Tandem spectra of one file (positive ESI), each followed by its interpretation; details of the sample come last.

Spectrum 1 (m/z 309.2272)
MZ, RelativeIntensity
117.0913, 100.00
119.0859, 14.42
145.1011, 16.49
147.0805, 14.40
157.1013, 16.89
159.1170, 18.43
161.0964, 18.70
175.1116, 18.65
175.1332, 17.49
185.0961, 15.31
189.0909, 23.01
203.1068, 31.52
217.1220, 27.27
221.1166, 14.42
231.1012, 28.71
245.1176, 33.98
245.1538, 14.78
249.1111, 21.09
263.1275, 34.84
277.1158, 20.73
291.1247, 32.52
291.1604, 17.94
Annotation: Likely formula C15H32O6 ([M+H]+, ion C15H33O6+). Some main peaks are unassigned, so the spectrum may be mixed. It comes off at 5.5 min.

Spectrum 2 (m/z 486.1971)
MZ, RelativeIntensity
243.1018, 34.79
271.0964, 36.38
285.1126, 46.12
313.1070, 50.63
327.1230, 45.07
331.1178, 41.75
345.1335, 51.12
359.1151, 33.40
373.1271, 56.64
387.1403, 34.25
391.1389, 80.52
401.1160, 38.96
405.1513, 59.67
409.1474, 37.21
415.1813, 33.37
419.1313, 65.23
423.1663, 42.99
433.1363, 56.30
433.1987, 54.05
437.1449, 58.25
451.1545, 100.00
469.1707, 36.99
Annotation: The ion is C22H32NO11+. It comes off at 5.6 min.

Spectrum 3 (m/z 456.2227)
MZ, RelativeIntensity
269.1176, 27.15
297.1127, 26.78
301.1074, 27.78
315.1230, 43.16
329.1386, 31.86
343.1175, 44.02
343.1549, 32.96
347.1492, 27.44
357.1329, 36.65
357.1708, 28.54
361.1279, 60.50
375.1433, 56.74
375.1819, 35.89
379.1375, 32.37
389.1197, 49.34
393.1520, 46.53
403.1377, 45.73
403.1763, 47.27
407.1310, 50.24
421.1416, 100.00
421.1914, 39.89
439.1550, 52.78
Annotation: Likely formula C22H30O9 ([M+NH4]+, ion C22H34NO9+). It comes off at 5.6 min.

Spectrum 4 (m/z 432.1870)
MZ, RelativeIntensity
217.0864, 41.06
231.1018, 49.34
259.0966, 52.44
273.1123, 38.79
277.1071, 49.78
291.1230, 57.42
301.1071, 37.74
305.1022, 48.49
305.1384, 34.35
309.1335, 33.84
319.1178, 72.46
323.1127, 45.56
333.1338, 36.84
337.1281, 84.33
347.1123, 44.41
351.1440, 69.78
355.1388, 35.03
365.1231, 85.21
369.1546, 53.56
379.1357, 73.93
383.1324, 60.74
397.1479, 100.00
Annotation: The ion is C19H30NO10+. Confidence 0.96. It comes off at 5.6 min.
Peak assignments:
- 369.1546 C18H25O8+ loss of CH5NO2
- 365.1231 C18H21O8+ loss of CH9NO2
- 355.1388 C17H23O8+ loss of C2H7NO2
- 351.1440 C18H23O7+ loss of CH7NO3
- 347.1123 C18H19O7+ loss of CH11NO3
- 337.1281 C17H21O7+ loss of C2H9NO3
- 333.1338 C18H21O6+ loss of CH9NO4
- 323.1127 C16H19O7+
- 319.1178 C17H19O6+
- 309.1335 C16H21O6+
- 305.1384 C17H21O5+
- 305.1022 C16H17O6+
- 301.1071 C17H17O5+
- 291.1230 C16H19O5+
- 273.1123 C16H17O4+
- 231.1018 C14H15O3+
- 217.0864 C13H13O3+

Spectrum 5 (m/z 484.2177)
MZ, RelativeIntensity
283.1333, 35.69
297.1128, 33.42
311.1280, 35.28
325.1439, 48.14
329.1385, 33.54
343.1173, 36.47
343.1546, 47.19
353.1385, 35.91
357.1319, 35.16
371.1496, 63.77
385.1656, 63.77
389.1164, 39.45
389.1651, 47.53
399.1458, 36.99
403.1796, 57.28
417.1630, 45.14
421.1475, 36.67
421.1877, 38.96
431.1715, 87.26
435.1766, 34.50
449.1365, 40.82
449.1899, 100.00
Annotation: The ion is C23H34NO10+. It comes off at 5.6 min.

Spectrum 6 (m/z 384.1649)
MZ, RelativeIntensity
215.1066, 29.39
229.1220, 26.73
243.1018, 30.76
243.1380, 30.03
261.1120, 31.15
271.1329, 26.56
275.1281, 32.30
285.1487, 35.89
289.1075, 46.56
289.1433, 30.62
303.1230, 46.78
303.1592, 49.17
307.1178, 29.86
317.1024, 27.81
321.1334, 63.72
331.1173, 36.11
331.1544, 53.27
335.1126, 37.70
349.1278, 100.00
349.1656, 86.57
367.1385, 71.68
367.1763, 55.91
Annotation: Likely formula C18H22O8 ([M+NH4]+, ion C18H26NO8+). Confidence 0.98. It comes off at 5.7 min.
Peak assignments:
- 367.1385 C18H23O8+ loss of NH3
- 335.1126 C17H19O7+ loss of CH7NO
- 321.1334 C17H21O6+ loss of CH5NO2
- 317.1024 C17H17O6+ loss of CH9NO2
- 307.1178 C16H19O6+ loss of C2H7NO2
- 303.1230 C17H19O5+ loss of CH7NO3
- 289.1433 C17H21O4+ loss of CH5NO4
- 289.1075 C16H17O5+ loss of C2H9NO3
- 275.1281 C16H19O4+
- 271.1329 C17H19O3+
- 261.1120 C15H17O4+
- 243.1380 C16H19O2+
- 243.1018 C15H15O3+
- 215.1066 C14H15O2+

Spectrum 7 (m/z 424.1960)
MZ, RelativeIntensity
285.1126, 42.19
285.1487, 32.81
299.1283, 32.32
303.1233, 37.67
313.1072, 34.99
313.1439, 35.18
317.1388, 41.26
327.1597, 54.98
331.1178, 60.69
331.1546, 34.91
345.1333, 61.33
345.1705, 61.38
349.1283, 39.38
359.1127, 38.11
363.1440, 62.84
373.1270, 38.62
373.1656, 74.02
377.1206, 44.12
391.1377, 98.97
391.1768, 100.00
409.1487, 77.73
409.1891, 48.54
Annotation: Reads as metal adduct ion. Confidence 0.71. It comes off at 5.7 min.

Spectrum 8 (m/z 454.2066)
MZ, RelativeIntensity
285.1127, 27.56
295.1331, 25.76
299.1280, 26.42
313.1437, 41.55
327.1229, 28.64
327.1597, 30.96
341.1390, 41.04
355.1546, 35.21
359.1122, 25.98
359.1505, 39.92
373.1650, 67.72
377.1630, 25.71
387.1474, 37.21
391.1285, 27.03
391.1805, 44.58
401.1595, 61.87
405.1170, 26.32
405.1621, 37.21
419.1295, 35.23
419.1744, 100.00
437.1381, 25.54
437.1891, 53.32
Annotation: Likely formula C22H28O9 ([M+NH4]+, ion C22H32NO9+). It comes off at 5.7 min.

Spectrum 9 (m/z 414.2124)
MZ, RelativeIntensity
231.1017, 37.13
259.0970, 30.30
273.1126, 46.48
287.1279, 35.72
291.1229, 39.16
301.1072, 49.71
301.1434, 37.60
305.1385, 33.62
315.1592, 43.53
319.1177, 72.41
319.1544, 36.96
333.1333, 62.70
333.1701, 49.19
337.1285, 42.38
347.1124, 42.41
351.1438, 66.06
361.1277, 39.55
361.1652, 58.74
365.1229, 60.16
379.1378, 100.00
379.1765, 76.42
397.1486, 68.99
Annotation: Likely formula C20H28O8 ([M+NH4]+, ion C20H32NO8+). Confidence 0.95. It comes off at 5.7 min.
Peak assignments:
- 379.1765 C20H27O7+ loss of H2O + NH3
- 361.1652 C20H25O6+ loss of 2 H2O + NH3
- 351.1438 C18H23O7+ loss of C2H9NO
- 337.1285 C17H21O7+ loss of C3H11NO
- 333.1701 C19H25O5+ loss of CH7NO3
- 333.1333 C18H21O6+ loss of C2H11NO2
- 319.1544 C18H23O5+ loss of C2H9NO3
- 319.1177 C17H19O6+ loss of C3H13NO2
- 315.1592 C19H23O4+ loss of CH9NO4
- 305.1385 C17H21O5+
- 301.1434 C18H21O4+
- 301.1072 C17H17O5+
- 287.1279 C17H19O4+

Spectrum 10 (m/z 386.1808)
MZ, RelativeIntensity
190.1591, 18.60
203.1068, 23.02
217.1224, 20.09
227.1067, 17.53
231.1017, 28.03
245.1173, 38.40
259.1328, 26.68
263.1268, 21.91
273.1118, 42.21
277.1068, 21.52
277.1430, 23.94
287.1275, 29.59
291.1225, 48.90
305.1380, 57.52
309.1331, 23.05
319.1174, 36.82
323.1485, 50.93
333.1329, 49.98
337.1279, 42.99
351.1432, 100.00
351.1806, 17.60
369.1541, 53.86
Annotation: Likely formula C18H24O8 ([M+NH4]+, ion C18H28NO8+). It comes off at 5.7 min.

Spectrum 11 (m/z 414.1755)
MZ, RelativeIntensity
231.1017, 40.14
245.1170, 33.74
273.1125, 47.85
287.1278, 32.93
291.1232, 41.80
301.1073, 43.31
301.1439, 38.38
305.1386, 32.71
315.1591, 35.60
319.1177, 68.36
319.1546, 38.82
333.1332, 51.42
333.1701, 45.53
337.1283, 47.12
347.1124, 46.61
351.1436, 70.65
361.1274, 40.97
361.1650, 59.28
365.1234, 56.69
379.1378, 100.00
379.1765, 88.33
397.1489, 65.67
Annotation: Likely formula C19H24O9 ([M+NH4]+, ion C19H28NO9+). Confidence 1.00. It comes off at 5.8 min.
Peak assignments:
- 365.1234 C18H21O8+ loss of CH7NO
- 351.1436 C18H23O7+ loss of CH5NO2
- 347.1124 C18H19O7+ loss of CH9NO2
- 337.1283 C17H21O7+ loss of C2H7NO2
- 333.1332 C18H21O6+ loss of CH7NO3
- 319.1546 C18H23O5+ loss of CH5NO4
- 319.1177 C17H19O6+ loss of C2H9NO3
- 305.1386 C17H21O5+
- 301.1439 C18H21O4+
- 301.1073 C17H17O5+
- 291.1232 C16H19O5+
- 287.1278 C17H19O4+
- 273.1125 C16H17O4+
- 231.1017 C14H15O3+

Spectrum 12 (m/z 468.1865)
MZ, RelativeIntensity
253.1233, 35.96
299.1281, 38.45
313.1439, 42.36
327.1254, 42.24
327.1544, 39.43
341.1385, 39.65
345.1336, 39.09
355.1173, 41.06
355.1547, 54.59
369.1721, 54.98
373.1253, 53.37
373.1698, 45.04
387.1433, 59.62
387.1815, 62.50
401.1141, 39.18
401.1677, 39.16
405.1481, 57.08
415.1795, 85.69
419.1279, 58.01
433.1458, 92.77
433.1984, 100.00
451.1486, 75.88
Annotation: Tentative composition C22H30NO10+. It comes off at 5.9 min.

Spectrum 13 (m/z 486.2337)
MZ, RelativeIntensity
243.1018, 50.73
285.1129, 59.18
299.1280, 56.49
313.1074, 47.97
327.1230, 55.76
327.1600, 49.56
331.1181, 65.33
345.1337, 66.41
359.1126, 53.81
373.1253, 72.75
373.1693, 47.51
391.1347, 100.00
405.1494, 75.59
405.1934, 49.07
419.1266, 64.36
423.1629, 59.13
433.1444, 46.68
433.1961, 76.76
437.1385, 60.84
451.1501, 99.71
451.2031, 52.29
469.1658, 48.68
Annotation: The ion is C23H36NO10+. A better scan would help confirm this. Some main peaks are unassigned, so the spectrum may be mixed. It comes off at 5.9 min.

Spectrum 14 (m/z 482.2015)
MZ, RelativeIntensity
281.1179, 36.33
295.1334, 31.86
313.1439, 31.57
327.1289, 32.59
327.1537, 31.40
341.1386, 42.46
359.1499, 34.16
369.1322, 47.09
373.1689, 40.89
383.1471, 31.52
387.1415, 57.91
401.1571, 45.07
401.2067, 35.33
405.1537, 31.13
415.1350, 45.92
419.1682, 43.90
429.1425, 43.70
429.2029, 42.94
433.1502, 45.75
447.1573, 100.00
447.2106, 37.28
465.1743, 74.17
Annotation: The ion is C23H32NO10+. It comes off at 6.0 min.

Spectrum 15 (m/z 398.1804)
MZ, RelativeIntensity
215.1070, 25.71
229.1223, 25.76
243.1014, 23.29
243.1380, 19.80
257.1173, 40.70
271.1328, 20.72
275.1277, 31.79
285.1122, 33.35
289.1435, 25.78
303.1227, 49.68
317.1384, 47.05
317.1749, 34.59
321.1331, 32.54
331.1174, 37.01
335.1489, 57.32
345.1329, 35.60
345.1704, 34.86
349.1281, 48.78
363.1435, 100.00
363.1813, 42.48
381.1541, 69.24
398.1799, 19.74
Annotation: Likely formula C19H24O8 ([M+NH4]+, ion C19H28NO8+). Confidence 0.99. It comes off at 6.1 min.
Peak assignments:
- 398.1799 C19H28NO8+ (precursor)
- 349.1281 C18H21O7+ loss of CH7NO
- 335.1489 C18H23O6+ loss of CH5NO2
- 331.1174 C18H19O6+ loss of CH9NO2
- 321.1331 C17H21O6+ loss of C2H7NO2
- 317.1384 C18H21O5+ loss of CH7NO3
- 303.1227 C17H19O5+ loss of C2H9NO3
- 289.1435 C17H21O4+
- 285.1122 C17H17O4+
- 275.1277 C16H19O4+
- 271.1328 C17H19O3+
- 257.1173 C16H17O3+
- 243.1380 C16H19O2+
- 229.1223 C15H17O2+
- 215.1070 C14H15O2+

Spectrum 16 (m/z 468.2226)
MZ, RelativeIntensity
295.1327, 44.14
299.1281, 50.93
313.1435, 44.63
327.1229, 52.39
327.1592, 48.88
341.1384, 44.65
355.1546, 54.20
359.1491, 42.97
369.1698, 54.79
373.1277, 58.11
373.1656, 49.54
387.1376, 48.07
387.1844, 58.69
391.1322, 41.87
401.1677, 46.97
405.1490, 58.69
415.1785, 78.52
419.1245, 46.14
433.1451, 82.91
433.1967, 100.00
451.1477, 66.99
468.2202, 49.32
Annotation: The ion is C23H34NO9+. Some main peaks are unassigned, so the spectrum may be mixed. It comes off at 6.1 min.

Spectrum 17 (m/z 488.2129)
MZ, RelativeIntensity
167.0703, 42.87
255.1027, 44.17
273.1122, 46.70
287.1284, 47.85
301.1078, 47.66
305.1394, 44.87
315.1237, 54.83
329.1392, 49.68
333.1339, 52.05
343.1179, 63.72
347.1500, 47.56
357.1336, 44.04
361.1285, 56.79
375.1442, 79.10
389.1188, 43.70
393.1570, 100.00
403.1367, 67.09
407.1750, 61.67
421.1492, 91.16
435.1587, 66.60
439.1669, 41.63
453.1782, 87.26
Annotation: Likely formula C22H30O11 ([M+NH4]+, ion C22H34NO11+). Confidence 0.75. It comes off at 6.1 min.
Peak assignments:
- 453.1782 C22H29O10+ loss of H2O + NH3
- 421.1492 C21H25O9+ loss of CH9NO2
- 393.1570 C20H25O8+ loss of C2H9NO3
- 375.1442 C20H23O7+
- 361.1285 C19H21O7+
- 357.1336 C20H21O6+
- 347.1500 C19H23O6+
- 343.1179 C19H19O6+
- 329.1392 C19H21O5+
- 305.1394 C17H21O5+
- 255.1027 C16H15O3+
- 167.0703 C9H11O3+

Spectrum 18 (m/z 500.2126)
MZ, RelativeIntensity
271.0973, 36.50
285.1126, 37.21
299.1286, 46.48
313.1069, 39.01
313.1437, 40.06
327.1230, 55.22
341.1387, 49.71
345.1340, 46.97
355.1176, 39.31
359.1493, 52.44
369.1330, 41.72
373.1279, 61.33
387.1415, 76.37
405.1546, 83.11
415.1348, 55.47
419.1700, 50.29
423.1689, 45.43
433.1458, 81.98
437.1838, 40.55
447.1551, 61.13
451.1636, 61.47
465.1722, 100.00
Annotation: Tentative composition C23H34NO11+. A better scan would help confirm this. It comes off at 6.2 min.

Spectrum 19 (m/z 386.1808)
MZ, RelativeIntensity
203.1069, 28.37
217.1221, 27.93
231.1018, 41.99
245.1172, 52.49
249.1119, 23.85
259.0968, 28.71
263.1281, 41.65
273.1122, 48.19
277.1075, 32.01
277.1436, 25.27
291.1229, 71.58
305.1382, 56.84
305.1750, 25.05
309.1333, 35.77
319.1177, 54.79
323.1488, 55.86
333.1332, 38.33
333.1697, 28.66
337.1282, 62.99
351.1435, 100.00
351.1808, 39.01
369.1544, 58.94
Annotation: Likely formula C18H24O8 ([M+NH4]+, ion C18H28NO8+). Confidence 0.99. It comes off at 6.3 min.
Peak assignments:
- 369.1544 C18H25O8+ loss of NH3
- 337.1282 C17H21O7+ loss of CH7NO
- 333.1332 C18H21O6+ loss of 2 H2O + NH3
- 323.1488 C17H23O6+ loss of CH5NO2
- 319.1177 C17H19O6+ loss of CH9NO2
- 309.1333 C16H21O6+ loss of C2H7NO2
- 305.1382 C17H21O5+ loss of CH7NO3
- 291.1229 C16H19O5+ loss of C2H9NO3
- 277.1436 C16H21O4+
- 277.1075 C15H17O5+
- 273.1122 C16H17O4+
- 263.1281 C15H19O4+
- 259.0968 C15H15O4+
- 245.1172 C15H17O3+
- 217.1221 C14H17O2+
- 203.1069 C13H15O2+

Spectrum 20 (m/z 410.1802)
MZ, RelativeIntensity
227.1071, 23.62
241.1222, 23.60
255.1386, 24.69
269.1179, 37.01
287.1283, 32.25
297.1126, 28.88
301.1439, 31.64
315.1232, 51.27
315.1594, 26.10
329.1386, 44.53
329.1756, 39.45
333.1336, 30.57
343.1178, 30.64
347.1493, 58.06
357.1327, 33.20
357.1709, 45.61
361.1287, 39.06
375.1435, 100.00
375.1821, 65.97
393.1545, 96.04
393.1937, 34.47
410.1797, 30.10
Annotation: Likely formula C20H24O8 ([M+NH4]+, ion C20H28NO8+). Confidence 0.97. It comes off at 6.3 min.
Peak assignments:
- 410.1797 C20H28NO8+ (precursor)
- 393.1545 C20H25O8+ loss of NH3
- 361.1287 C19H21O7+ loss of CH7NO
- 347.1493 C19H23O6+ loss of CH5NO2
- 343.1178 C19H19O6+ loss of CH9NO2
- 333.1336 C18H21O6+ loss of C2H7NO2
- 329.1386 C19H21O5+ loss of CH7NO3
- 315.1594 C19H23O4+ loss of CH5NO4
- 315.1232 C18H19O5+ loss of C2H9NO3
- 301.1439 C18H21O4+
- 297.1126 C18H17O4+
- 287.1283 C17H19O4+
- 269.1179 C17H17O3+
- 255.1386 C17H19O2+
- 241.1222 C16H17O2+
- 227.1071 C15H15O2+

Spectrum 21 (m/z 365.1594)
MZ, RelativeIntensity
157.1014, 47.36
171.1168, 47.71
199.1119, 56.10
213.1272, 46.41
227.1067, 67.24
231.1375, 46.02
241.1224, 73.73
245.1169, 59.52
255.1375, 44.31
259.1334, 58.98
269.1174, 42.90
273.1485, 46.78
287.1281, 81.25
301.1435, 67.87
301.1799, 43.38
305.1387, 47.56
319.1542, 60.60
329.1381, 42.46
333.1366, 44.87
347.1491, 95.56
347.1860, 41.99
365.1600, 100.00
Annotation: Likely formula C19H24O7 ([M+H]+, ion C19H25O7+). Confidence 0.87. It comes off at 6.3 min.
Peak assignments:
- 365.1600 C19H25O7+ (precursor)
- 347.1491 C19H23O6+ loss of H2O
- 319.1542 C18H23O5+ loss of CH2O2
- 305.1387 C17H21O5+ loss of C2H4O2
- 301.1435 C18H21O4+ loss of CH2O2 + H2O
- 287.1281 C17H19O4+ loss of C2H6O3
- 273.1485 C17H21O3+ loss of C2H4O4
- 269.1174 C17H17O3+ loss of C2H8O4
- 259.1334 C16H19O3+
- 241.1224 C16H17O2+
- 227.1067 C15H15O2+
- 213.1272 C15H17O+
- 199.1119 C14H15O+
- 171.1168 C13H15+
- 157.1014 C12H13+

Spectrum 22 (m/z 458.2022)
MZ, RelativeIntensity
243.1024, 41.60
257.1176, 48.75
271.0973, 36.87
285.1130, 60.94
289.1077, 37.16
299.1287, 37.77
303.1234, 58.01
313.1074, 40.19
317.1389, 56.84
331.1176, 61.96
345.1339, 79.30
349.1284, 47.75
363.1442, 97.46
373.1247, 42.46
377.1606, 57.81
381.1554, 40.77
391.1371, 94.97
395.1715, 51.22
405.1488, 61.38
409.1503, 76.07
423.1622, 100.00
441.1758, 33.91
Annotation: Likely formula C21H28O10 ([M+NH4]+, ion C21H32NO10+). Confidence 0.97. It comes off at 6.3 min.
Peak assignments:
- 441.1758 C21H29O10+ loss of NH3
- 409.1503 C20H25O9+ loss of CH7NO
- 395.1715 C20H27O8+ loss of CH5NO2
- 381.1554 C19H25O8+ loss of C2H7NO2
- 377.1606 C20H25O7+ loss of CH7NO3
- 363.1442 C19H23O7+ loss of C2H9NO3
- 349.1284 C18H21O7+
- 345.1339 C19H21O6+
- 331.1176 C18H19O6+
- 317.1389 C18H21O5+
- 313.1074 C18H17O5+
- 299.1287 C18H19O4+
- 243.1024 C15H15O3+

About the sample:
Source given for the study: environmental samples
MS platform: Q Exactive
Preparation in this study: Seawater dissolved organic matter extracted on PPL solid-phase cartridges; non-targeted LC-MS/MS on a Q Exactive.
Extract: PPL solid-phase extraction
Material: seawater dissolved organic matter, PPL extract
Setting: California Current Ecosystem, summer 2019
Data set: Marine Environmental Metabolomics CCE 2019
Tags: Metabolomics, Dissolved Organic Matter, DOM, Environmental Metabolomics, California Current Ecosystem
